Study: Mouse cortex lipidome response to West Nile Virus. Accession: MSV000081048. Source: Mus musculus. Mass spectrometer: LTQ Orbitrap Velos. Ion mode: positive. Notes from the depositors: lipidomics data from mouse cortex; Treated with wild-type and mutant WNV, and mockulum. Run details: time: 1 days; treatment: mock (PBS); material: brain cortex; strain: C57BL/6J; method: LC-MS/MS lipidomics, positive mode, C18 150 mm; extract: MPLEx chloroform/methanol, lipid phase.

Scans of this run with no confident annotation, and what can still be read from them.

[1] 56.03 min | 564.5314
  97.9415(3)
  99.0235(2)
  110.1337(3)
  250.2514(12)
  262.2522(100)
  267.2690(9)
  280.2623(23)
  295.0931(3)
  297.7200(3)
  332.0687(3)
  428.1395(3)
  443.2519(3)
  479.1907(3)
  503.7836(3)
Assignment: A weak lead: Cer 36:2;O2, C36H69NO3, [M+H]+. Estimated probability 0.63.

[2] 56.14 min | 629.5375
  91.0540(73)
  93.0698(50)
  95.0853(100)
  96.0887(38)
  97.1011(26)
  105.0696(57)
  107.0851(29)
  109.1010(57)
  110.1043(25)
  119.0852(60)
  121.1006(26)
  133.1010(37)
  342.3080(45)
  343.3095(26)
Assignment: Small ions: 119.0852 C9H11+, 95.0853 C7H11+, 91.0540 C7H7+. Commonly read as 91.0540 (benzyl or tropylium), though other structures fit. No confident formula. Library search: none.

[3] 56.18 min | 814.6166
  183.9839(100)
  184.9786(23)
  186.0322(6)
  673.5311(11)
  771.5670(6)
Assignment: Ion formula probably C46H87NO8P+. The selected precursor is its M+2 isotope peak.

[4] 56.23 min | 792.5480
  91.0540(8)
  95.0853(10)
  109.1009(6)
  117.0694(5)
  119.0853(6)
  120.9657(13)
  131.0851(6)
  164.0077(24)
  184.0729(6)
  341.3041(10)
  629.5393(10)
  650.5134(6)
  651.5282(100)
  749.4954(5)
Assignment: Mass differences fit C2H8NO4P to 651.5282. Composition C45H79NO8P+; not identified further.

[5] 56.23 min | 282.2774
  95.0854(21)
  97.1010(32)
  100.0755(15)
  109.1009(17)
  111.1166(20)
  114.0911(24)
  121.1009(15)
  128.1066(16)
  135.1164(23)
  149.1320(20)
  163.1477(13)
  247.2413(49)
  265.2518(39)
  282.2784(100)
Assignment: Mass differences fit NH3 to 265.2518, H2O + NH3 to 247.2413. A weak lead: FA 18:1 amide, C18H35NO, [M+H]+. Estimated probability 0.53.

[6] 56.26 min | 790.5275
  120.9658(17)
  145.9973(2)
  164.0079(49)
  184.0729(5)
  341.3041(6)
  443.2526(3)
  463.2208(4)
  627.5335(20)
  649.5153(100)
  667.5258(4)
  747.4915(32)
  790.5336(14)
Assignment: C43H78NNaO8P+; most likely C43H78NO8P as [M+Na]+. No structure assigned. Estimated probability 0.82.

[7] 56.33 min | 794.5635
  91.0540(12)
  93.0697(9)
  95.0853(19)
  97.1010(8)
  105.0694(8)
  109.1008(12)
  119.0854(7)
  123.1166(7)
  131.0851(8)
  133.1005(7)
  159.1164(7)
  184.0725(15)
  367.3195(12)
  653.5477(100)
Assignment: Mass differences fit C2H8NO4P to 653.5477. Composition C45H81NO8P+; not identified further.

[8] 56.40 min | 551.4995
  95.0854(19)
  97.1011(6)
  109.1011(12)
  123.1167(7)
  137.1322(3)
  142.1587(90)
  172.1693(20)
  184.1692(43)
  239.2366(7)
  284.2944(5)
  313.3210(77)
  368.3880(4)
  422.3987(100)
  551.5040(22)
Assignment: Ion formula probably C35H67O4+. This scan alone may not settle the call. Some main peaks are unassigned, so the spectrum may be mixed.

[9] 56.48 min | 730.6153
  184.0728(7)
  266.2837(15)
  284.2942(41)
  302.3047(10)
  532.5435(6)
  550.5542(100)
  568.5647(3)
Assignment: Mass differences fit C6H12O6 to 550.5542. Likely the lipid HexCer 36:0;O2 (C42H83NO8, [M+H]+). Estimated probability 0.79.

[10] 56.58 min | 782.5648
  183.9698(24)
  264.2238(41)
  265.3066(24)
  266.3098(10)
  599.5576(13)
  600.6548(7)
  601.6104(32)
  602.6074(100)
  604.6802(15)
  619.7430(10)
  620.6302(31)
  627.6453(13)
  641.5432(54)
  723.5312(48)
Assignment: Ion formula probably C44H81NO8P+. Some main peaks are unassigned, so the spectrum may be mixed.

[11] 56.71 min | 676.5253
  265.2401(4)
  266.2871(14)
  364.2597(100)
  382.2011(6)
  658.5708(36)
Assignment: Likely the lipid PE O-32:1 (C37H74NO7P, [M+H]+). Estimated probability 0.81.

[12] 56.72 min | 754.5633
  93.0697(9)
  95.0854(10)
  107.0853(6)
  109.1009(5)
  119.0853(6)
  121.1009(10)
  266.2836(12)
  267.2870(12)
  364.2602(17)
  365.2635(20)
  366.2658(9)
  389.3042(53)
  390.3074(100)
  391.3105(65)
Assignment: Small ions: 121.1009 C9H13+, 95.0854 C7H11+, 93.0697 C7H9+. No confident formula. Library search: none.

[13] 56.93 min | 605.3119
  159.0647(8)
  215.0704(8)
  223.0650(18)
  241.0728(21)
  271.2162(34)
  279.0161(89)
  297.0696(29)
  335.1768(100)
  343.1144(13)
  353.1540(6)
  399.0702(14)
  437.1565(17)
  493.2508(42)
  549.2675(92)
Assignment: Composition C33H51O6P2+; not identified further. This scan alone may not settle the call.

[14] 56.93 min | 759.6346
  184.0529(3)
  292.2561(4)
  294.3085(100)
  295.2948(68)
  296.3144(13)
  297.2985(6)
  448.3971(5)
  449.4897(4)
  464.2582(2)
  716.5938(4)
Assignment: Composition C43H88N2O6P+; not identified further. This scan alone may not settle the call. Some main peaks are unassigned, so the spectrum may be mixed.

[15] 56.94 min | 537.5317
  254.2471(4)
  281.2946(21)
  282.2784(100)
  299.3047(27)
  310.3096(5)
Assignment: [M+H]+ of C34H68N2O2; a weak lead is N-[2-(hexadecanoylamino)ethyl]hexadecanamide, CCCCCCCCCCCCCCCC(=O)NCCNC(=O)CCCCCCCCCCCCCCC or something close to it. Estimated probability 0.57.
Structure candidates for C34H68N2O2 [M+H]+, most likely first: N-[2-(hexadecanoylamino)ethyl]hexadecanamide, CCCCCCCCCCCCCCCC(=O)NCCNC(=O)CCCCCCCCCCCCCCC 57% | CCCCCCCCCCCCCCCCCC(=O)NCCNC(=O)CCCCCCCCCCCCC (in silico) 4% | something else 39%

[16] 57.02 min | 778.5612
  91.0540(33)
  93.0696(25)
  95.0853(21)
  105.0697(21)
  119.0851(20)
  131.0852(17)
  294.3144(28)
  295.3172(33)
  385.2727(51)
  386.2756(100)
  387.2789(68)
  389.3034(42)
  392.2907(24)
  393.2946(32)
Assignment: Small ions: 95.0853 C7H11+, 93.0696 C7H9+, 91.0540 C7H7+. Commonly read as 91.0540 (benzyl or tropylium), though other structures fit. No confident formula. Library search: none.

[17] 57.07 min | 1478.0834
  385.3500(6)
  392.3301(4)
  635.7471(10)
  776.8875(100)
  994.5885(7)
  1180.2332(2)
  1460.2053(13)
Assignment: Ion formula probably C82H156N2NaO14P2+. Another ion of the same compound would help confirm this. Some main peaks are unassigned, so the spectrum may be mixed.

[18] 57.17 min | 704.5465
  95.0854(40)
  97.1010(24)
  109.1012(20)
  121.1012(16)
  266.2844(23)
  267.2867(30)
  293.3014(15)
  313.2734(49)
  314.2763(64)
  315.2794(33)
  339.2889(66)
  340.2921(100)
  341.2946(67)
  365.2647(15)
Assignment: Small ions: 109.1012 C8H13+, 97.1010 C7H13+, 95.0854 C7H11+. No confident formula. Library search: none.

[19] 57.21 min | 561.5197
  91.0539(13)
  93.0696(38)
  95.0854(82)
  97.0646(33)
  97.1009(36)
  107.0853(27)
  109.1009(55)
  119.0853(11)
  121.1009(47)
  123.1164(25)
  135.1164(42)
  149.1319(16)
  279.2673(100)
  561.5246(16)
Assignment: C37H69O3+; most likely C37H68O3 as [M+H]+. No structure assigned. Estimated probability 0.81.

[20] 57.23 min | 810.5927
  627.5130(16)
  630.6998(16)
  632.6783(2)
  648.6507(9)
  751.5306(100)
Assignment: Ion formula probably C44H86NNaO8P+.

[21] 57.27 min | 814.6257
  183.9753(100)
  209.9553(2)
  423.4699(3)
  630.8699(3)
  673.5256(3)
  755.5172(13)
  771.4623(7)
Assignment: Ion formula probably C46H89NO8P+. This scan alone may not settle the call.

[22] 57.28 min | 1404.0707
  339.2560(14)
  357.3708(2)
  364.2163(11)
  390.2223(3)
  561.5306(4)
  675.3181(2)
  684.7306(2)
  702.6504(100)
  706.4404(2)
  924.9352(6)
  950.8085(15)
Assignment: Ion formula probably C78H153N2O14P2+. Another ion of the same compound would help confirm this. Some main peaks are unassigned, so the spectrum may be mixed.

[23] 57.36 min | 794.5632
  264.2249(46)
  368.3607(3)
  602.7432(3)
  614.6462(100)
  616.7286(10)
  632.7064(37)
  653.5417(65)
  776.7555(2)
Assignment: Ion formula probably C45H81NO8P+. Some main peaks are unassigned, so the spectrum may be mixed.

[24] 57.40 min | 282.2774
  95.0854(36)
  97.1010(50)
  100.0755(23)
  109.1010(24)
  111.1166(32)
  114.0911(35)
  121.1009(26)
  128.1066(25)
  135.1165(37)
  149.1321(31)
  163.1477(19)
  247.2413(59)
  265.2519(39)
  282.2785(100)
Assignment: Mass differences fit NH3 to 265.2519, H2O + NH3 to 247.2413. A weak lead: FA 18:1 amide, C18H35NO, [M+H]+. Estimated probability 0.53.

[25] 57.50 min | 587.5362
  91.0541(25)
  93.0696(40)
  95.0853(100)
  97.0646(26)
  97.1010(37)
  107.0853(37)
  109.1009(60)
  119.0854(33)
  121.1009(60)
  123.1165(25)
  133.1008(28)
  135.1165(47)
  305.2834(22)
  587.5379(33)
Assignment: Ion formula probably C39H71O3+. Estimated probability 0.71.

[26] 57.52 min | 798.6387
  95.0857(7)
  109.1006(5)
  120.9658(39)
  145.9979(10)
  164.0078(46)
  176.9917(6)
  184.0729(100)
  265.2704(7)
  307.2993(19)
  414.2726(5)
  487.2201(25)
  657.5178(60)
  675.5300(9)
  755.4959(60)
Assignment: Small ions: 109.1006 C8H13+, 95.0857 C7H11+. No confident formula. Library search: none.

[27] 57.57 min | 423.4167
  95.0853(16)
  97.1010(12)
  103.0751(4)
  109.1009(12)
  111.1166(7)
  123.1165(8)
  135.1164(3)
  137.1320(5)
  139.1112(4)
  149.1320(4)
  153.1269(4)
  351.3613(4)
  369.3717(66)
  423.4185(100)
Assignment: Small ions: 109.1009 C8H13+, 97.1010 C7H13+, 95.0853 C7H11+. Ranked ion formulas (unconfirmed): C28H55O2+ (100% of fragment height). The first would be C28H54O2 as [M+H]+. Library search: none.

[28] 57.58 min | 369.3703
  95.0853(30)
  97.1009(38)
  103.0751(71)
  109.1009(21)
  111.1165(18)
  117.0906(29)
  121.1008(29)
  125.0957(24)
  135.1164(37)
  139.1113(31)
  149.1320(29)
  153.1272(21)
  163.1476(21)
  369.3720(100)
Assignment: Ion formula probably C24H49O2+. Likely class: Fatty Acyls. Estimated probability 0.89.

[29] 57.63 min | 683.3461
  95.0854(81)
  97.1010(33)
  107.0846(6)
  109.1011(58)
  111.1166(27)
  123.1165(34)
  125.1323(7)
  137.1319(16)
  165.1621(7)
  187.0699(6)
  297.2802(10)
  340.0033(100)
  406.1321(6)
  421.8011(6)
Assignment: Small ions: 123.1165 C9H15+, 109.1011 C8H13+, 95.0854 C7H11+. No confident formula. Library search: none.
